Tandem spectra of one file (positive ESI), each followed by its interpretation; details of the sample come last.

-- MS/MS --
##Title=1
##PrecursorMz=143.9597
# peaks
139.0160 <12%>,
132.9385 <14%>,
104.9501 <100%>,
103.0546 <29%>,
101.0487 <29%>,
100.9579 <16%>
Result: Likely inorganic or metal-containing ion. This scan alone may not settle the call. Estimated probability 0.73. Elutes at 12 s.

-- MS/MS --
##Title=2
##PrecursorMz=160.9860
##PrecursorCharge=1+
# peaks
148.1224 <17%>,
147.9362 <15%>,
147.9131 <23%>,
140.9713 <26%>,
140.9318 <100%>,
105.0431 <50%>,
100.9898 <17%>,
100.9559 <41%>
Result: Likely inorganic or metal-containing ion. Estimated probability 0.65. Elutes at 22 s.

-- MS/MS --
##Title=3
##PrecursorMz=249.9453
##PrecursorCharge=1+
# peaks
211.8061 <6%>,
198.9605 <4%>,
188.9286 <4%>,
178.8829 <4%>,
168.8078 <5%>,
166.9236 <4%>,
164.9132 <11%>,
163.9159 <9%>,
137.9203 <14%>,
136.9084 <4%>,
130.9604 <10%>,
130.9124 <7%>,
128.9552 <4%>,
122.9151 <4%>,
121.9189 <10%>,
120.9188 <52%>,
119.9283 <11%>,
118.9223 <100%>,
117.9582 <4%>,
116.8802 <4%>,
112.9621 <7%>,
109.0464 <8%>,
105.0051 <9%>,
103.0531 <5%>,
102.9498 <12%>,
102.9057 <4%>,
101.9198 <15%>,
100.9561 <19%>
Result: Likely inorganic or metal-containing ion. Estimated probability 0.65. Elutes at 26 s.

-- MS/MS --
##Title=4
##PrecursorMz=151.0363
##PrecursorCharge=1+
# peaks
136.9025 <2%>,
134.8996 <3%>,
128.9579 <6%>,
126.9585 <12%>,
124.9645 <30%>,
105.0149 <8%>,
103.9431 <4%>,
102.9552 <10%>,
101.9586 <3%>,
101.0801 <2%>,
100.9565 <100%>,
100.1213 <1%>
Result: Likely inorganic or metal-containing ion. Estimated probability 0.80. Elutes at 26 s.

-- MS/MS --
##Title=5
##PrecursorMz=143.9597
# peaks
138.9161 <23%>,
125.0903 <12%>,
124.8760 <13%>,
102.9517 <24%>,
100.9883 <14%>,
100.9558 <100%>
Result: Likely inorganic or metal-containing ion. Estimated probability 0.65. Elutes at 74 s.

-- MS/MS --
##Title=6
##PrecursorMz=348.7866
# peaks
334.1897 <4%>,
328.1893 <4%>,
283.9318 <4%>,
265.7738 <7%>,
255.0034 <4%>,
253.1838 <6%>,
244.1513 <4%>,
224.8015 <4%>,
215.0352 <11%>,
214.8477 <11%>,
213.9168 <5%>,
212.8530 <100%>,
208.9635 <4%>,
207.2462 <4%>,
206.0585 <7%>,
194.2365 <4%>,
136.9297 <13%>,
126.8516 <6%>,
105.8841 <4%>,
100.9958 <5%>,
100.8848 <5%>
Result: Likely inorganic or metal-containing ion. Estimated probability 0.65. Elutes at 103 s.

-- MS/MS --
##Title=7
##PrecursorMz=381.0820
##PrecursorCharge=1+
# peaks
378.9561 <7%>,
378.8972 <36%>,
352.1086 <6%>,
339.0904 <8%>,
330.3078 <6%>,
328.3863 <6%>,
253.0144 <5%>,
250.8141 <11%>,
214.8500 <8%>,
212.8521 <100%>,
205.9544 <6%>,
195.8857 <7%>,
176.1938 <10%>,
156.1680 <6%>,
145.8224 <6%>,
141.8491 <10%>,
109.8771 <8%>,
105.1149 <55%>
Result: Likely inorganic or metal-containing ion. Estimated probability 0.65. Elutes at 105 s.

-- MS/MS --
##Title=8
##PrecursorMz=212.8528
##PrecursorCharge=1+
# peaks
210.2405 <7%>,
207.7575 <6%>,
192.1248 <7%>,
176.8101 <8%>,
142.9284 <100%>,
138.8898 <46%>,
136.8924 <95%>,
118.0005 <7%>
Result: Likely inorganic or metal-containing ion. Estimated probability 0.65. Elutes at 125 s.

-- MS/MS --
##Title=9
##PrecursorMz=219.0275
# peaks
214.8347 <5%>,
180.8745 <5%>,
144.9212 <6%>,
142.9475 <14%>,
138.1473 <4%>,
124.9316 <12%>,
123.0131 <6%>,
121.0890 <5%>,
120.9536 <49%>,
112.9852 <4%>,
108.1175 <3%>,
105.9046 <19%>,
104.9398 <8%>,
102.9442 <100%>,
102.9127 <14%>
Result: Likely inorganic or metal-containing ion. Estimated probability 0.65. Elutes at 127 s.

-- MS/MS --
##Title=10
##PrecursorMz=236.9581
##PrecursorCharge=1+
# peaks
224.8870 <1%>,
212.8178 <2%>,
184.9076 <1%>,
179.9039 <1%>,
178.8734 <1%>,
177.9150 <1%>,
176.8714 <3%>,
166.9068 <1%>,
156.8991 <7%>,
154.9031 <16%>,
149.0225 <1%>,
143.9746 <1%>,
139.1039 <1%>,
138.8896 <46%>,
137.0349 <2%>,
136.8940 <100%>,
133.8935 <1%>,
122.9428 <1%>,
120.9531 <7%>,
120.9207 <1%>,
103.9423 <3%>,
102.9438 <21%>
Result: Likely inorganic or metal-containing ion. Estimated probability 0.80. Elutes at 135 s.

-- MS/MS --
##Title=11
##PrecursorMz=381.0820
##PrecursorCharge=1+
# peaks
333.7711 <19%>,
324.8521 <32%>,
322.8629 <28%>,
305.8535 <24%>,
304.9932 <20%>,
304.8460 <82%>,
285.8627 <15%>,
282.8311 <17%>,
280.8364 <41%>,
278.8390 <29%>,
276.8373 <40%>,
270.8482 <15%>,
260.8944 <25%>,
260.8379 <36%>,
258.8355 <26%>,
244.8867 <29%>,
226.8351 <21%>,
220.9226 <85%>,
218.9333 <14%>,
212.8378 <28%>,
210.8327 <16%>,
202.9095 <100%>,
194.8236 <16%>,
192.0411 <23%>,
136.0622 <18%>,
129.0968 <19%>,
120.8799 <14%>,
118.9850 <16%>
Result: Likely inorganic or metal-containing ion. Estimated probability 0.65. Elutes at 137 s.

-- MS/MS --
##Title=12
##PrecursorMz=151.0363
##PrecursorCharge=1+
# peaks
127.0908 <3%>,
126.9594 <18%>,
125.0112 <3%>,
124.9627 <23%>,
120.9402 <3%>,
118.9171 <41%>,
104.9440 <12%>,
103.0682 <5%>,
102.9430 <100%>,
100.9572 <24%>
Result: Likely inorganic or metal-containing ion. Estimated probability 0.80. Elutes at 142 s.

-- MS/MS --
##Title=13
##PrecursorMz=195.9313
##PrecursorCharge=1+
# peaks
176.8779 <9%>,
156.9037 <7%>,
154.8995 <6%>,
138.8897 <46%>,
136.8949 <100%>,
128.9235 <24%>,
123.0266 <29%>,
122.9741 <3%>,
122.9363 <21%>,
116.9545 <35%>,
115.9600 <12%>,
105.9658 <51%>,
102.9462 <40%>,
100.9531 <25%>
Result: Likely inorganic or metal-containing ion. Estimated probability 0.65. Elutes at 144 s.

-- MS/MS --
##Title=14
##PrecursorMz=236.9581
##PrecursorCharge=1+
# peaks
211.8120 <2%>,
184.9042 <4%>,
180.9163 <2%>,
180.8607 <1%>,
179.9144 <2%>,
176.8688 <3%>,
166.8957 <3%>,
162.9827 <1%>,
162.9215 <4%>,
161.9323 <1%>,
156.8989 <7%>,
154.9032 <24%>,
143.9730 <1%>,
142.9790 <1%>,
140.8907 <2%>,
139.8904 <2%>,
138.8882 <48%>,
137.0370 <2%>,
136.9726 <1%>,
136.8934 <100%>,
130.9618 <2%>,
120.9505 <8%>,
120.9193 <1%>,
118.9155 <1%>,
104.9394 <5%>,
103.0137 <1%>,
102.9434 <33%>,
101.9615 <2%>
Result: Likely inorganic or metal-containing ion. Estimated probability 0.80. Elutes at 158 s.

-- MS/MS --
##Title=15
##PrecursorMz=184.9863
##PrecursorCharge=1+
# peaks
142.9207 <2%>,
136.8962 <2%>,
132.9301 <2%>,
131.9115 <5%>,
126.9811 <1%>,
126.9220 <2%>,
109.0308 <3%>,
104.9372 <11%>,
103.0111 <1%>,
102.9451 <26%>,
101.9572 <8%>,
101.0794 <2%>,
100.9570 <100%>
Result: Likely inorganic or metal-containing ion. Estimated probability 0.80. Elutes at 161 s.

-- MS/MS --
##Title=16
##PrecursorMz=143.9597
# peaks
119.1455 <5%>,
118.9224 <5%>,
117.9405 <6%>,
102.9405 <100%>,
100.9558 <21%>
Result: Likely inorganic or metal-containing ion. Estimated probability 0.65. Elutes at 163 s.

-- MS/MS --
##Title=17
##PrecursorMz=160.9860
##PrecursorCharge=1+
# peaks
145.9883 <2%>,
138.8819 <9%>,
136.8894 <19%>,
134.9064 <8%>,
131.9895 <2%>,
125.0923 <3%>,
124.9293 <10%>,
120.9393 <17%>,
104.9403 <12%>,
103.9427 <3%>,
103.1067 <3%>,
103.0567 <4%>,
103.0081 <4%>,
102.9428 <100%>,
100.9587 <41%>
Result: Likely inorganic or metal-containing ion. Estimated probability 0.65. Elutes at 176 s.

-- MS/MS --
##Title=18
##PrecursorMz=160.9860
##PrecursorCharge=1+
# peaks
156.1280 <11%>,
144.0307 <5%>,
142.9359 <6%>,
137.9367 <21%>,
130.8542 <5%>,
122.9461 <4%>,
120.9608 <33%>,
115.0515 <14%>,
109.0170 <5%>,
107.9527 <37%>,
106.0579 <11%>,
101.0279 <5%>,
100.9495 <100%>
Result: Likely inorganic or metal-containing ion. Estimated probability 0.65. Elutes at 243 s.

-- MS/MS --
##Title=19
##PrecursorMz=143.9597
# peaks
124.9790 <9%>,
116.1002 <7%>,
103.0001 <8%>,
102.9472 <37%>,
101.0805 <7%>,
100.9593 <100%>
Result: Likely inorganic or metal-containing ion. Estimated probability 0.65. Elutes at 246 s.

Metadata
Acquired on: 6530 QTOF/MS
Run type: blank
Dataset: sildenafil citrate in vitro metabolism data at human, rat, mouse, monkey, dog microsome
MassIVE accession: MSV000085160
